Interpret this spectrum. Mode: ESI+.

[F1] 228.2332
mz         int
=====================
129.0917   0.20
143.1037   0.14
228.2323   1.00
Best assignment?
Best ion formula, uncertain: C14H30NO+. A better scan would help confirm this. Elutes at 560 s.

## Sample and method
Organism: Homo sapiens
Acquired on: maXis
Preparation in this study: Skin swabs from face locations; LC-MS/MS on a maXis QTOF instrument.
Time: day 14, 24 hours after use
Treatment: Colgate facial cleanser
Material: facial skin swab
Project: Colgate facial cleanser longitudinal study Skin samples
